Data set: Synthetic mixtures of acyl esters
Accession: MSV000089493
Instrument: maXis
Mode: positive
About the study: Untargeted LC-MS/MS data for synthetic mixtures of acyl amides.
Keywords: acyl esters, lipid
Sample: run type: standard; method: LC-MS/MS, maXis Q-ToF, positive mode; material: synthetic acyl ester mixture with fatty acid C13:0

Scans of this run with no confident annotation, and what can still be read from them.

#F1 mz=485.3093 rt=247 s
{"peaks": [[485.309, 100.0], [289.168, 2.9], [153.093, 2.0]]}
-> Ion formula probably C24H46NaO8+. Another ion of the same compound would help confirm this.

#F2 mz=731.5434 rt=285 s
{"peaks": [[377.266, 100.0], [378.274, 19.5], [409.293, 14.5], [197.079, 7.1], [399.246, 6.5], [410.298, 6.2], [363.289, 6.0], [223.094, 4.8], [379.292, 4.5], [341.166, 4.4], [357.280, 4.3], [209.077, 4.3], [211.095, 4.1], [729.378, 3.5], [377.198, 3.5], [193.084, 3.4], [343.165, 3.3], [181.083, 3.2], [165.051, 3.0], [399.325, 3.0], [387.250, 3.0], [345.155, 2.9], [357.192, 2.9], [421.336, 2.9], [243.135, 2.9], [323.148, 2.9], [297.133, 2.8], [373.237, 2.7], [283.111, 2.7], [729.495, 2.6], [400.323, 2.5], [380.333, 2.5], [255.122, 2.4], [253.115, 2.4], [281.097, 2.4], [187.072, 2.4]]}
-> Ion formula probably C42H76NaO8+. Confidence 0.52.
Peak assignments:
- 409.293 C22H42NaO5+
- 377.266 C21H38NaO4+
- 363.289 C23H39O3+
- 357.280 C24H37O2+
- 223.094 C10H16NaO4+
- 197.079 C8H14NaO4+

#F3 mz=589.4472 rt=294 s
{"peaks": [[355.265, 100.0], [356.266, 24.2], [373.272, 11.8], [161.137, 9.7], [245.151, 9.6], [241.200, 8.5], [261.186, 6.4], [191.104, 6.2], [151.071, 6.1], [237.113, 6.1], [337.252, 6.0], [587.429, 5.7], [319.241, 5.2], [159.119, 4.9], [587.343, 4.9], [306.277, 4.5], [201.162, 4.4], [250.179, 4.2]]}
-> Ion formula C36H61O6+; adduct and structure open.
